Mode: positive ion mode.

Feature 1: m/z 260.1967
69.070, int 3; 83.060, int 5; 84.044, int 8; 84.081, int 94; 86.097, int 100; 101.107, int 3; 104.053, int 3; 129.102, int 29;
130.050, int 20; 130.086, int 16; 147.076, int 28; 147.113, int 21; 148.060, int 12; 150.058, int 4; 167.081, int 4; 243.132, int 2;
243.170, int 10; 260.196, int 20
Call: Likely H-Lys-Leu-OH, CC(C)CC(NC(=O)C(N)CCCCN)C(=O)O or a close isomer (C12H25N3O3, [M+H]+). Class: Carboxylic acids and derivatives. (p = 0.75). It comes off at 22 s.
Peaks: 260.196: C12H26N3O3+ (precursor) | 243.170: C12H23N2O3+ (NH3 lost) | 147.113: C6H15N2O2+ (C6H11NO lost) | 147.076: C5H11N2O3+ (C7H15N lost) | 130.086: C6H12NO2+ (C6H14N2O lost) | 130.050: C5H8NO3+ (C7H18N2 lost) | 129.102: C6H13N2O+ (C6H13NO2 lost) | 86.097: C5H12N+ (C7H14N2O3 lost) | 84.081: C5H10N+ (C7H16N2O3 lost) | 84.044: C4H6NO+ (C8H20N2O2 lost) | 83.060: C4H7N2+ (C8H19NO3 lost)
Ranked candidates for C12H25N3O3 [M+H]+: Lysyl-Isoleucine, CCC(C)C(NC(=O)C(N)CCCCN)C(=O)O: 0.09 | isoleucyl-lysine, CCC(C)C(N)C(=O)NC(CCCCN)C(=O)O: 0.05 | H-Lys-Leu-OH, CC(C)CC(NC(=O)C(N)CCCCN)C(=O)O: 0.05 | 6-amino-2-(2-aminohexanoylamino)hexanoic acid, CCCCC(N)C(=O)NC(CCCCN)C(=O)O: 0.03 | not listed: 0.78

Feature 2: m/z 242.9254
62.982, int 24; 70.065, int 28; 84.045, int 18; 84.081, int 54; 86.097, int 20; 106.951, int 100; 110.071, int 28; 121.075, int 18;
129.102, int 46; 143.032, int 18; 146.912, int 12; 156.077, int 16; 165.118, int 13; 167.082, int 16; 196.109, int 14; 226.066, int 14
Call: Reads as salt cluster ion (C3H3O6Na3K+). (p = 0.97). It comes off at 18 s.

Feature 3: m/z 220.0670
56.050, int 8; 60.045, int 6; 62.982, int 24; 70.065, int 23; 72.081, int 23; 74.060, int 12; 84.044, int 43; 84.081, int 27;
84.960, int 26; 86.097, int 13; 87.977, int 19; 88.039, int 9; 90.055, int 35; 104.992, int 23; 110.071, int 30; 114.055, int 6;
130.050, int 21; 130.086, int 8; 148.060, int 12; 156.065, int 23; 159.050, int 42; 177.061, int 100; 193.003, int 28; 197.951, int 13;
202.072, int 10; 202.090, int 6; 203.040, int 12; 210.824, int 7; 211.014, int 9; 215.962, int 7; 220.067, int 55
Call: Losses from the precursor: NH3 to 203.040, HNCO to 177.061. It comes off at 20 s.

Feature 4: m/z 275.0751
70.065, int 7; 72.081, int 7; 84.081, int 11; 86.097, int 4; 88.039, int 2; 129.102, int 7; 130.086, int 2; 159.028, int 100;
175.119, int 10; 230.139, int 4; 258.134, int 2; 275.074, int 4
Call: Likely Deoxyinosine, O=c1[nH]cnc2c1ncn2C1CC(O)C(CO)O1 (C10H12N4O4, [M+Na]+). Class: Purine nucleosides. (p = 0.73). It comes off at 24 s.
Peaks: 275.074: C10H12N4NaO4+ (precursor) | 159.028: C5H4N4NaO+ (C5H8O3 lost) | 84.081: C5H10N+ (C5H2N3NaO4 lost) | 72.081: C4H10N+ | 70.065: C4H8N+
Ranked candidates for C10H12N4O4 [M+Na]+: Deoxyinosine, O=c1[nH]cnc2c1ncn2C1CC(O)C(CO)O1: 0.73 | not listed: 0.27

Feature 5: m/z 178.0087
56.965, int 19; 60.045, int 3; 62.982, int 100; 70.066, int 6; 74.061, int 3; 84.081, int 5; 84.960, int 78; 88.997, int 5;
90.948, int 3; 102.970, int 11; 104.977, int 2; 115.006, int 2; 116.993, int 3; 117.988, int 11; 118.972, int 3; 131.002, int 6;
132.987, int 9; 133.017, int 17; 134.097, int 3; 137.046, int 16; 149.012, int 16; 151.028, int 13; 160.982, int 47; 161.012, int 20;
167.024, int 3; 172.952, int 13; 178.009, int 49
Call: Losses from the precursor: NH3 to 160.982, C2H4O2 to 117.988. It comes off at 19 s.

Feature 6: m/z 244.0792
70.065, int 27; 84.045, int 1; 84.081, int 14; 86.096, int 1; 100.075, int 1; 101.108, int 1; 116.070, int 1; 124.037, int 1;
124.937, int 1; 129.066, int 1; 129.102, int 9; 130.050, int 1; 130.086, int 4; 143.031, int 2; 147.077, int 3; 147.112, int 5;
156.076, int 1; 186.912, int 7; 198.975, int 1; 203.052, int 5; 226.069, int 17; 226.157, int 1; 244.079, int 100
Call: Tentatively N-acetylglucosamine, CC(=O)NC1C(O)OC(CO)C(O)C1O or a related isomer (C8H15NO6, [M+Na]+). Class: Organooxygen compounds. (p = 0.55). It comes off at 19 s.
Peaks: 244.079: C8H15NNaO6+ (precursor) | 226.069: C8H13NNaO5+ (H2O lost) | 203.052: C6H12NaO6+ (C2H3N lost) | 143.031: C4H8NaO4+ (C4H7NO2 lost) | 130.086: C6H12NO2+ (C2H3NaO4 lost) | 130.050: C5H8NO3+ (C3H7NaO3 lost) | 124.037: C4H7NNaO2+ (C4H8O4 lost) | 100.075: C5H10NO+ (C3H5NaO5 lost) | 84.081: C5H10N+ (C3H5NaO6 lost) | 84.045: C4H6NO+ (C4H9NaO5 lost) | 70.065: C4H8N+ (C4H7NaO6 lost)
Ranked candidates for C8H15NO6 [M+Na]+: N-acetylglucosamine, CC(=O)NC1C(O)OC(CO)C(O)C1O: 0.34 | N-Acetyl-D-Mannosamine, CC(=O)NC(C=O)C(O)C(O)C(O)CO: 0.19 | not listed: 0.47

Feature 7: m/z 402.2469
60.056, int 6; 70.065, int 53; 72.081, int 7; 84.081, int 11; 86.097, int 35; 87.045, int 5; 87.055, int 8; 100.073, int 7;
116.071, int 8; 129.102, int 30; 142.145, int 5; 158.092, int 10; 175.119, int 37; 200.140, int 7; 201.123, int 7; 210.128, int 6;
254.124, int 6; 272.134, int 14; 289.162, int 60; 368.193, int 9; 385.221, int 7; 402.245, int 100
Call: Best ion formula, uncertain: C16H32N7O5+. (p = 0.71). It comes off at 24 s.
Peaks: 402.245: C16H32N7O5+ (precursor) | 385.221: C16H29N6O5+ (NH3 lost) | 289.162: C10H21N6O4+ (C6H11NO lost) | 254.124: C10H16N5O3+ (C6H16N2O2 lost) | 201.123: C9H17N2O3+ | 200.140: C9H18N3O2+ | 175.119: C6H15N4O2+ | 158.092: C6H12N3O2+ | 129.102: C6H13N2O+ | 116.071: C5H10NO2+ | 87.055: C3H7N2O+ | 87.045: C4H7O2+ | 86.097: C5H12N+ | 84.081: C5H10N+ | 72.081: C4H10N+ | 70.065: C4H8N+

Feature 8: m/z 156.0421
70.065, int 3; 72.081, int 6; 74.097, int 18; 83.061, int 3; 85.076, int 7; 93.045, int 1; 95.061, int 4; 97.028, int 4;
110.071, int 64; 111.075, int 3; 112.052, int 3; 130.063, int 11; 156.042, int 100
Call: Reads as inorganic or metal-containing ion. This scan alone may not settle the call. (p = 0.78). It comes off at 14 s.

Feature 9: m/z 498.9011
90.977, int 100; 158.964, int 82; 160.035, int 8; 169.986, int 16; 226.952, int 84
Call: Reads as salt cluster ion (C7H3O10F6Na6+). (p = 0.96). It comes off at 15 s.

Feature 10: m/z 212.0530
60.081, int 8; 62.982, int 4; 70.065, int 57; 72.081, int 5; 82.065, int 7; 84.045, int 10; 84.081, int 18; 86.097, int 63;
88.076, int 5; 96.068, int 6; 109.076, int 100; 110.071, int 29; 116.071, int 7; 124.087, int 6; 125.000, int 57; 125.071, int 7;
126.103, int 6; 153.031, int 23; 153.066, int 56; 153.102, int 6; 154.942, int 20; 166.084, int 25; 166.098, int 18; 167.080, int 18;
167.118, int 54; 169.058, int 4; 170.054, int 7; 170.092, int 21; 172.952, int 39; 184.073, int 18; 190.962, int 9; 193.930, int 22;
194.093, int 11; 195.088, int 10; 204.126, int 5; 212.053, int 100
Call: Best ion formula, uncertain: C7H11NNaO5+. The call may need more than this one scan. Much of the strong signal is not assigned to this ion. It comes off at 20 s.

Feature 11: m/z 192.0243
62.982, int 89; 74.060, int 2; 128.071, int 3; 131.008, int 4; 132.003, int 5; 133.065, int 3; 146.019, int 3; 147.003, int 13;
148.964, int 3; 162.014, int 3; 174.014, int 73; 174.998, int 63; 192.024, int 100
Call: Losses from the precursor: NH3 to 174.998, H2O to 174.014, CH3NO to 147.003, C5H7NO3 to 62.982. It comes off at 17 s.

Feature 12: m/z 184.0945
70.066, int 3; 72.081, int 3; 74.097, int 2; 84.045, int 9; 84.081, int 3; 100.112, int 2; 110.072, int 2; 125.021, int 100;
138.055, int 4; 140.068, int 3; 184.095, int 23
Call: Tentatively Carnitine, C[N+](C)(C)CC(O)CC(=O)O (C7H15NO3, [M+Na]+). (p = 0.61). It comes off at 18 s.
Peaks: 184.095: C7H15NNaO3+ (precursor) | 125.021: C4H6NaO3+ (C3H9N lost) | 84.045: C4H6NO+ (C3H9NaO2 lost)
Ranked candidates for C7H16NO3 [M+Na]+: Carnitine, C[N+](C)(C)CC(O)CC(=O)O: 0.61 | not listed: 0.39

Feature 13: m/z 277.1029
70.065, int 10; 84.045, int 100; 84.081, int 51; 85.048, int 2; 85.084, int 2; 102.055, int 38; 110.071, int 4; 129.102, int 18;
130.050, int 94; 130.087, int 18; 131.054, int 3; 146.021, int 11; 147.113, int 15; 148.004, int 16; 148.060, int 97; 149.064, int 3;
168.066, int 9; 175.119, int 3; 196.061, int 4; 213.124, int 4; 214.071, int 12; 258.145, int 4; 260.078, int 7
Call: Likely .gamma.-Glutamyl-L-glutamic Acid, NC(CCC(=O)NC(CCC(=O)O)C(=O)O)C(=O)O (C10H16N2O7, [M+H]+). Class: Carboxylic acids and derivatives. (p = 0.80). It comes off at 19 s.
Peaks: 214.071: C9H12NO5+ (CH5NO2 lost) | 168.066: C8H10NO3+ (C2H7NO4 lost) | 148.060: C5H10NO4+ from *NC(CCC(=O)O)C(=O)O | 147.113: C6H15N2O2+ (C4H2O5 lost) | 130.087: C6H12NO2+ (C4H5NO5 lost) | 130.050: C5H8NO3+ from *C(=O)CCC(N)C(=O)O | 129.102: C6H13N2O+ (C4H4O6 lost) | 102.055: C4H8NO2+ from *CCC(N)C(=O)O | 84.081: C5H10N+ (C5H7NO7 lost) | 84.045: C4H6NO+ (C6H11NO6 lost) | 70.065: C4H8N+
Ranked candidates for C10H16N2O7 [M+H]+: .gamma.-Glutamyl-L-glutamic Acid, NC(CCC(=O)NC(CCC(=O)O)C(=O)O)C(=O)O: 0.80 | Glu-glu, NC(CCC(=O)O)C(=O)NC(CCC(=O)O)C(=O)O: 0.05 | not listed: 0.15

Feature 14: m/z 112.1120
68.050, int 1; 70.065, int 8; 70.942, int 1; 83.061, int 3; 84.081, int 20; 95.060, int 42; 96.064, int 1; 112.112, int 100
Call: Likely formula C7H13N ([M+H]+, ion C7H14N+). It comes off at 14 s.

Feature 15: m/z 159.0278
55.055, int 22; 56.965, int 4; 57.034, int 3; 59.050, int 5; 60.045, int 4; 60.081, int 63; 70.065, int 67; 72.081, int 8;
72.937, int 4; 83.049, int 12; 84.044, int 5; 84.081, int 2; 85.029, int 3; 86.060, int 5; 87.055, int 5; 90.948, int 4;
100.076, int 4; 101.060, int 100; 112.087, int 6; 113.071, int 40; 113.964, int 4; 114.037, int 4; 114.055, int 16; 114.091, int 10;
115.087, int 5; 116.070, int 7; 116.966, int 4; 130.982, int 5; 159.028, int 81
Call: Best ion formula, uncertain: C5H4N4NaO+. Possibly formed in the source. Much of the strong signal is not assigned to this ion. It comes off at 21 s.

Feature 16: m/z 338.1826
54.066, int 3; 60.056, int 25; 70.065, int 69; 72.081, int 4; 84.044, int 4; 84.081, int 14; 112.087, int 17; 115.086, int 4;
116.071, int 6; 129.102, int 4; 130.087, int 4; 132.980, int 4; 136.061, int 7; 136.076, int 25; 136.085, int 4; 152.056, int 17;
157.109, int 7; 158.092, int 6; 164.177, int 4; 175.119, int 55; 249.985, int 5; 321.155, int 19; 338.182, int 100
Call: Tentatively Arginyltyrosine, N=C(N)NCCCC(N)C(=O)NC(Cc1ccc(O)cc1)C(=O)O or a related isomer (C15H23N5O4, [M+H]+). Class: Carboxylic acids and derivatives. (p = 0.55). It comes off at 23 s.
Peaks: 338.182: C15H24N5O4+ (precursor) | 321.155: C15H21N4O4+ (NH3 lost) | 175.119: C6H15N4O2+ (C9H9NO2 lost) | 158.092: C6H12N3O2+ (C9H12N2O2 lost) | 157.109: C6H13N4O+ (C9H11NO3 lost) | 152.056: C5H6N5O+ (C10H18O3 lost) | 136.076: C8H10NO+ | 130.087: C6H12NO2+ | 129.102: C6H13N2O+ | 116.071: C5H10NO2+ | 115.086: C5H11N2O+ | 112.087: C5H10N3+ | 84.081: C5H10N+ | 84.044: C4H6NO+ | 72.081: C4H10N+ | 70.065: C4H8N+
Ranked candidates for C15H23N5O4 [M+H]+: Arginyltyrosine, N=C(N)NCCCC(N)C(=O)NC(Cc1ccc(O)cc1)C(=O)O: 0.55 | Kyotorphin, N=C(N)NCCCC(NC(=O)C(N)Cc1ccc(O)cc1)C(=O)O: 0.25 | not listed: 0.20

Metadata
Source: Rattus
MS platform: Q Exactive
Study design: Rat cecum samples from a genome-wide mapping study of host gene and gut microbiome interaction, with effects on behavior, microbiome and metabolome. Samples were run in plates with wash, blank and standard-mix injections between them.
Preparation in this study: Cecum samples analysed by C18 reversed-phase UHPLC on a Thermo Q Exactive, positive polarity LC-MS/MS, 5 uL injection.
Material: cecum
Method: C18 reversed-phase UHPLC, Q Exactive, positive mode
Data set: SEED - Rat Cecum
